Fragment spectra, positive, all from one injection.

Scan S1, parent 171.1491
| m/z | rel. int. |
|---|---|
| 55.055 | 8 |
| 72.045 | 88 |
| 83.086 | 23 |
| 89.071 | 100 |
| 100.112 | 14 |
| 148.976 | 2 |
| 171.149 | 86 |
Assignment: Ion C9H19N2O+, likely [M+H]+ of C9H18N2O; structure open. Estimated probability 0.90. Retention 312 s.
Fragment ions: m/z 171.149 C9H19N2O+ (precursor); m/z 100.112 C6H14N+ (loss of C3H5NO); m/z 89.071 C3H9N2O+ (loss of C6H10); m/z 83.086 C6H11+ (loss of C3H8N2O); m/z 72.045 C3H6NO+ (loss of C6H13N); m/z 55.055 C4H7+ (loss of C5H12N2O)
Possible structures for C9H18N2O [M+H]+ (probability): 3-Cyclohexyl-1,1-dimethylurea, CN(C)C(=O)NC1CCCCC1 28%; not listed 72%

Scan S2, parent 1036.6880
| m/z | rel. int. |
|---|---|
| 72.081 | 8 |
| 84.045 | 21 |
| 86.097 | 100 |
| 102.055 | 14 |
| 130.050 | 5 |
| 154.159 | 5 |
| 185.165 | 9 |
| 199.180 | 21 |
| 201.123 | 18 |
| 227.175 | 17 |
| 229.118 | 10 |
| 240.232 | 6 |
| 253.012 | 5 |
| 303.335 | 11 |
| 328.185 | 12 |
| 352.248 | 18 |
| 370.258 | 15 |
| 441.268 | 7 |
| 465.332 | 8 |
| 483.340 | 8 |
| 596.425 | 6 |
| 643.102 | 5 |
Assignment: Ion C53H94N7O13+, likely [M+H]+ of C53H93N7O13; structure open. Estimated probability 0.97. Retention 313 s.
Fragment ions: m/z 596.425 C27H58N5O9+; m/z 441.268 C16H37N6O8+; m/z 370.258 C16H32N7O3+; m/z 352.248 C20H34NO4+; m/z 229.118 C10H17N2O4+; m/z 227.175 C12H23N2O2+; m/z 199.180 C11H23N2O+; m/z 185.165 C10H21N2O+; m/z 154.159 C10H20N+; m/z 130.050 C5H8NO3+; m/z 102.055 C4H8NO2+; m/z 86.097 C5H12N+; m/z 84.045 C4H6NO+; m/z 72.081 C4H10N+
Possible structures for C53H93N7O13 [M+H]+ (probability): Surfactin C, CC(C)CCCCCCCCCC1CC(O)=NC(CCC(=O)O)C(O)=NC(CC(C)C)C(O)=NC(CC(C)C)C(O)=NC(C(C)C)C(O)=NC(CC(=O)O)C(O)=NC(CC(C)C)C(O)=NC(CC(C)C)C(=O)O1 30%; CCCCCCCCCCCCC1CC(=O)NC(CCC(=O)O)C(=O)NC(CC(C)C)C(=O)NC(CC(C)C)C(=O)NC(C(C)C)C(=O)NC(CC(=O)O)C(=O)NC(CC(C)C)C(=O)NC(CC(C)C)C(=O)O1 15%; CC(C)CCCCCCCCCCC1OC(=O)C(CC(C)C)NC(=O)C(CC(C)C)NC(=O)C(CC(=O)O)NC(=O)C(C(C)C)NC(=O)C(CC(C)C)NC(=O)C(CC(C)C)NC(=O)C(CCC(=O)O)NC1=O 7%; CCC(C)CCCCCCCCC1CC(O)=NC(CCC(=O)O)C(O)=NC(CC(C)C)C(O)=NC(CC(C)C)C(O)=NC(C(C)C)C(O)=NC(CC(=O)O)C(O)=NC(CC(C)C)C(O)=NC(CC(C)C)C(=O)O1 6%; CCC(C)CCCCCCCCC1CC(=O)NC(CCC(=O)O)C(=O)NC(CC(C)C)C(=O)NC(CC(C)C)C(=O)NC(C(C)C)C(=O)NC(CC(=O)O)C(=O)NC(CC(C)C)C(=O)NC(C(C)CC)C(=O)O1 5%; not listed 37%

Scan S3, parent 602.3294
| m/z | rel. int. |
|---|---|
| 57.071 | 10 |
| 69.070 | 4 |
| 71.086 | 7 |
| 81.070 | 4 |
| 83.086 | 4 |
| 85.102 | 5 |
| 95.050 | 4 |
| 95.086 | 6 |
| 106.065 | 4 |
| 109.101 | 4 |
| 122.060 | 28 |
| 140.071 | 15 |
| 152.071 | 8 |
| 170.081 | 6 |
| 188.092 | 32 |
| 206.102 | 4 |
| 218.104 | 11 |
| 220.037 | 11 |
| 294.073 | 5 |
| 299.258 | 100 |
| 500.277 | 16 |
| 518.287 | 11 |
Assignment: Small ions: 152.071 C8H10NO2+, 140.071 C7H10NO2+, 122.060 C7H8NO+, 95.086 C7H11+, 85.102 C6H13+, 71.086 C5H11+, 57.071 C4H9+. Retention 314 s.

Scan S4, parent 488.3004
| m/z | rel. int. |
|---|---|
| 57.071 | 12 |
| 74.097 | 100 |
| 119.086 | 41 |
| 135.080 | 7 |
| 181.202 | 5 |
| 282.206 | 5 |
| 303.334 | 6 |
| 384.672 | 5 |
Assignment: Ion formula probably C28H42NO6+. A better scan would help confirm this. Estimated probability 0.74. Retention 316 s.
Fragment ions: m/z 282.206 C16H28NO3+; m/z 135.080 C9H11O+; m/z 119.086 C9H11+; m/z 74.097 C4H12N+; m/z 57.071 C4H9+

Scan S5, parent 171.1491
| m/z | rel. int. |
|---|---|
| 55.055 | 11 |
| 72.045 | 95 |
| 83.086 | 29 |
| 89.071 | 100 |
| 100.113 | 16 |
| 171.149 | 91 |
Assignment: Ion C9H19N2O+, likely [M+H]+ of C9H18N2O; structure open. Estimated probability 0.90. Retention 318 s.
Fragment ions: m/z 171.149 C9H19N2O+ (precursor); m/z 100.113 C6H14N+ (loss of C3H5NO); m/z 89.071 C3H9N2O+ (loss of C6H10); m/z 83.086 C6H11+ (loss of C3H8N2O); m/z 72.045 C3H6NO+ (loss of C6H13N); m/z 55.055 C4H7+ (loss of C5H12N2O)
Possible structures for C9H18N2O [M+H]+ (probability): 3-Cyclohexyl-1,1-dimethylurea, CN(C)C(=O)NC1CCCCC1 28%; not listed 72%

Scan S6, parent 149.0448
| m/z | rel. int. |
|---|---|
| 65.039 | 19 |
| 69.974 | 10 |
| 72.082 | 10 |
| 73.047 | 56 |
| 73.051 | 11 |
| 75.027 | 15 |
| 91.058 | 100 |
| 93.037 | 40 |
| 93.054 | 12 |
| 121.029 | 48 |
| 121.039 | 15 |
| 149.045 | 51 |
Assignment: Small ions: 93.054 C3H9O3+. Retention 318 s.

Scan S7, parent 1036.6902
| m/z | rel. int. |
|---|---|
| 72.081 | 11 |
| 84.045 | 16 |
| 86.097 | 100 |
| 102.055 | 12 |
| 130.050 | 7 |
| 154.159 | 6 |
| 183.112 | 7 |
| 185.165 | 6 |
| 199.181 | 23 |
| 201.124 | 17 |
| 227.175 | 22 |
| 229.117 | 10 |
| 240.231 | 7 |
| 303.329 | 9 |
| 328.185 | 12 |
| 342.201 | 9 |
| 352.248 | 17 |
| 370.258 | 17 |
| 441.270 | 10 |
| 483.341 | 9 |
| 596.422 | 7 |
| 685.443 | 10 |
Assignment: Ion C53H94N7O13+, likely [M+H]+ of C53H93N7O13; structure open. Estimated probability 0.99. Retention 319 s.
Fragment ions: m/z 685.443 C39H61N2O8+; m/z 596.422 C27H58N5O9+; m/z 483.341 C21H47N4O8+; m/z 352.248 C20H34NO4+; m/z 229.117 C8H15N5O3+•; m/z 201.124 C9H17N2O3+; m/z 199.181 C11H23N2O+; m/z 185.165 C10H21N2O+; m/z 183.112 C9H15N2O2+; m/z 154.159 C10H20N+; m/z 130.050 C5H8NO3+; m/z 102.055 C4H8NO2+; m/z 86.097 C5H12N+; m/z 84.045 C4H6NO+; m/z 72.081 C4H10N+
Possible structures for C53H93N7O13 [M+H]+ (probability): Surfactin C, CC(C)CCCCCCCCCC1CC(O)=NC(CCC(=O)O)C(O)=NC(CC(C)C)C(O)=NC(CC(C)C)C(O)=NC(C(C)C)C(O)=NC(CC(=O)O)C(O)=NC(CC(C)C)C(O)=NC(CC(C)C)C(=O)O1 30%; CCCCCCCCCCCCC1CC(=O)NC(CCC(=O)O)C(=O)NC(CC(C)C)C(=O)NC(CC(C)C)C(=O)NC(C(C)C)C(=O)NC(CC(=O)O)C(=O)NC(CC(C)C)C(=O)NC(CC(C)C)C(=O)O1 15%; CC(C)CCCCCCCCCCC1OC(=O)C(CC(C)C)NC(=O)C(CC(C)C)NC(=O)C(CC(=O)O)NC(=O)C(C(C)C)NC(=O)C(CC(C)C)NC(=O)C(CC(C)C)NC(=O)C(CCC(=O)O)NC1=O 7%; CCC(C)CCCCCCCCC1CC(O)=NC(CCC(=O)O)C(O)=NC(CC(C)C)C(O)=NC(CC(C)C)C(O)=NC(C(C)C)C(O)=NC(CC(=O)O)C(O)=NC(CC(C)C)C(O)=NC(CC(C)C)C(=O)O1 6%; CCC(C)CCCCCCCCC1CC(=O)NC(CCC(=O)O)C(=O)NC(CC(C)C)C(=O)NC(CC(C)C)C(=O)NC(C(C)C)C(=O)NC(CC(=O)O)C(=O)NC(CC(C)C)C(=O)NC(C(C)CC)C(=O)O1 5%; not listed 37%

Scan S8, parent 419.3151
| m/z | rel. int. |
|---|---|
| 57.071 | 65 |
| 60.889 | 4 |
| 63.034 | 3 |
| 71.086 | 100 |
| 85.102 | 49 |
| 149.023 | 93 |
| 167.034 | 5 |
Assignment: Ion C26H43O4+, likely [M+H]+ of C26H42O4; structure open. Likely class: Benzene and substituted derivatives. Estimated probability 0.98. Retention 320 s.
Fragment ions: m/z 167.034 C8H7O4+; m/z 149.023 C8H5O3+; m/z 85.102 C6H13+; m/z 71.086 C5H11+; m/z 57.071 C4H9+
Possible structures for C26H42O4 [M+H]+ (probability): Diisononyl phthalate, CC(C)CCCCCCOC(=O)c1ccccc1C(=O)OCCCCCCC(C)C 30%; Bis(3,5,5-trimethylhexyl) phthalate, CC(CCOC(=O)c1ccccc1C(=O)OCCC(C)CC(C)(C)C)CC(C)(C)C 5%; bis(2,4-dimethylheptyl) benzene-1,2-dicarboxylate, CCCC(C)CC(C)COC(=O)c1ccccc1C(=O)OCC(C)CC(C)CCC 3%; not listed 62%

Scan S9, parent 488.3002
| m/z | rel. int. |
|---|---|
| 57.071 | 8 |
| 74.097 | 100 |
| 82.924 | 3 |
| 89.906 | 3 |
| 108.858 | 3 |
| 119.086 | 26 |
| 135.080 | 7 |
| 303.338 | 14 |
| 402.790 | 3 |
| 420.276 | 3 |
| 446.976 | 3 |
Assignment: Ion formula probably C28H42NO6+. A better scan would help confirm this. Estimated probability 0.66. Retention 322 s.
Fragment ions: m/z 135.080 C9H11O+; m/z 119.086 C9H11+; m/z 74.097 C4H12N+; m/z 57.071 C4H9+

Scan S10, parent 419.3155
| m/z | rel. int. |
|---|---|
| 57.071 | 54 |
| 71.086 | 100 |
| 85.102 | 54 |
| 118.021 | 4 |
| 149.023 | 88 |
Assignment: Ion C26H43O4+, likely [M+H]+ of C26H42O4; structure open. Estimated probability 0.98. Retention 325 s.
Fragment ions: m/z 149.023 C8H5O3+; m/z 85.102 C6H13+; m/z 71.086 C5H11+; m/z 57.071 C4H9+
Possible structures for C26H42O4 [M+H]+ (probability): Diisononyl phthalate, CC(C)CCCCCCOC(=O)c1ccccc1C(=O)OCCCCCCC(C)C 30%; Bis(3,5,5-trimethylhexyl) phthalate, CC(CCOC(=O)c1ccccc1C(=O)OCCC(C)CC(C)(C)C)CC(C)(C)C 5%; bis(2,4-dimethylheptyl) benzene-1,2-dicarboxylate, CCCC(C)CC(C)COC(=O)c1ccccc1C(=O)OCC(C)CC(C)CCC 3%; not listed 62%

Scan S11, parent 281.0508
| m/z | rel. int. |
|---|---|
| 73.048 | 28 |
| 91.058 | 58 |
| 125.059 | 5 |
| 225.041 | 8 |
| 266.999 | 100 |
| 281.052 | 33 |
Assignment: Likely siloxane background ion. Estimated probability 0.95. Retention 327 s.

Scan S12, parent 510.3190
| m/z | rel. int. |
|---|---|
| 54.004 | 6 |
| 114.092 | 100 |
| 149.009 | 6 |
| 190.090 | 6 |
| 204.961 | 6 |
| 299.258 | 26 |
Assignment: Tentatively CCCCCCCCCCCCCCC(=O)OCC(O)COP(=O)(O)OCCNC(=O)CCC or a related isomer (C24H48NO8P, [M+H]+). Estimated probability 0.53. Retention 328 s.
Fragment ions: m/z 299.258 C18H35O3+; m/z 114.092 C6H12NO+
Possible structures for C24H48NO8P [M+H]+ (probability): CCCCCCCCCCCCCCC(=O)OCC(O)COP(=O)(O)OCCNC(=O)CCC 53%; not listed 47%

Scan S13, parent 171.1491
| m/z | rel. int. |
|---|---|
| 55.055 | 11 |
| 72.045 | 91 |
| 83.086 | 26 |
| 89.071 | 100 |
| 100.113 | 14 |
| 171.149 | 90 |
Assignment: Ion C9H19N2O+, likely [M+H]+ of C9H18N2O; structure open. Estimated probability 0.90. Retention 329 s.
Fragment ions: m/z 171.149 C9H19N2O+ (precursor); m/z 100.113 C6H14N+ (loss of C3H5NO); m/z 89.071 C3H9N2O+ (loss of C6H10); m/z 83.086 C6H11+ (loss of C3H8N2O); m/z 72.045 C3H6NO+ (loss of C6H13N); m/z 55.055 C4H7+ (loss of C5H12N2O)
Possible structures for C9H18N2O [M+H]+ (probability): 3-Cyclohexyl-1,1-dimethylurea, CN(C)C(=O)NC1CCCCC1 28%; not listed 72%

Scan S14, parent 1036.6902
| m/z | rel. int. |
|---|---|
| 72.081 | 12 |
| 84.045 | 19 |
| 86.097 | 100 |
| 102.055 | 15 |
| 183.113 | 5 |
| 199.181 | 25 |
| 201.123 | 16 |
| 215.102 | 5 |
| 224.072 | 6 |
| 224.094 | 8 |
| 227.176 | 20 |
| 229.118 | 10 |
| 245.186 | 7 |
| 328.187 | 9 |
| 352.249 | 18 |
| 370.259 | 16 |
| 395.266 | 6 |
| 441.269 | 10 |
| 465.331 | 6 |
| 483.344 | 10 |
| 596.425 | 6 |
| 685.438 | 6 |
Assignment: Ion C53H94N7O13+, likely [M+H]+ of C53H93N7O13; structure open. Estimated probability 0.98. Retention 330 s.
Fragment ions: m/z 596.425 C27H58N5O9+; m/z 441.269 C16H37N6O8+; m/z 370.259 C20H36NO5+; m/z 328.187 C15H26N3O5+; m/z 245.186 C12H25N2O3+; m/z 227.176 C12H23N2O2+; m/z 224.094 C12H10N5+; m/z 224.072 C14H10NO2+; m/z 201.123 C9H17N2O3+; m/z 199.181 C11H23N2O+; m/z 183.113 C9H15N2O2+; m/z 102.055 C4H8NO2+; m/z 86.097 C5H12N+; m/z 84.045 C4H6NO+; m/z 72.081 C4H10N+
Possible structures for C53H93N7O13 [M+H]+ (probability): Surfactin C, CC(C)CCCCCCCCCC1CC(O)=NC(CCC(=O)O)C(O)=NC(CC(C)C)C(O)=NC(CC(C)C)C(O)=NC(C(C)C)C(O)=NC(CC(=O)O)C(O)=NC(CC(C)C)C(O)=NC(CC(C)C)C(=O)O1 30%; CCCCCCCCCCCCC1CC(=O)NC(CCC(=O)O)C(=O)NC(CC(C)C)C(=O)NC(CC(C)C)C(=O)NC(C(C)C)C(=O)NC(CC(=O)O)C(=O)NC(CC(C)C)C(=O)NC(CC(C)C)C(=O)O1 15%; CC(C)CCCCCCCCCCC1OC(=O)C(CC(C)C)NC(=O)C(CC(C)C)NC(=O)C(CC(=O)O)NC(=O)C(C(C)C)NC(=O)C(CC(C)C)NC(=O)C(CC(C)C)NC(=O)C(CCC(=O)O)NC1=O 7%; CCC(C)CCCCCCCCC1CC(O)=NC(CCC(=O)O)C(O)=NC(CC(C)C)C(O)=NC(CC(C)C)C(O)=NC(C(C)C)C(O)=NC(CC(=O)O)C(O)=NC(CC(C)C)C(O)=NC(CC(C)C)C(=O)O1 6%; CCC(C)CCCCCCCCC1CC(=O)NC(CCC(=O)O)C(=O)NC(CC(C)C)C(=O)NC(CC(C)C)C(=O)NC(C(C)C)C(=O)NC(CC(=O)O)C(=O)NC(CC(C)C)C(=O)NC(C(C)CC)C(=O)O1 5%; not listed 37%

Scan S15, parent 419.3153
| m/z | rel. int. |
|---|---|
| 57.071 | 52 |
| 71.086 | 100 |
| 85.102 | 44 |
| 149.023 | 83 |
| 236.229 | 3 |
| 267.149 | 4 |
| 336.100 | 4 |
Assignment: Ion C26H43O4+, likely [M+H]+ of C26H42O4; structure open. Estimated probability 0.98. Retention 331 s.
Fragment ions: m/z 149.023 C8H5O3+; m/z 85.102 C6H13+; m/z 71.086 C5H11+; m/z 57.071 C4H9+
Possible structures for C26H42O4 [M+H]+ (probability): Diisononyl phthalate, CC(C)CCCCCCOC(=O)c1ccccc1C(=O)OCCCCCCC(C)C 30%; Bis(3,5,5-trimethylhexyl) phthalate, CC(CCOC(=O)c1ccccc1C(=O)OCCC(C)CC(C)(C)C)CC(C)(C)C 5%; bis(2,4-dimethylheptyl) benzene-1,2-dicarboxylate, CCCC(C)CC(C)COC(=O)c1ccccc1C(=O)OCC(C)CC(C)CCC 3%; not listed 62%

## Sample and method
The study covers: Botrytis cinerea, Bacillus subtilis
Instrument: Q Exactive HF
Study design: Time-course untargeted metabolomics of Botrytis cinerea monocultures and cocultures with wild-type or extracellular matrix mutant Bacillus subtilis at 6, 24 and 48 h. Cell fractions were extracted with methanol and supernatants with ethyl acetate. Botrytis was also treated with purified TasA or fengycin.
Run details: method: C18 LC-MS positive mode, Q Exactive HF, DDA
Title: Botrytis-Bacillus - Interaction
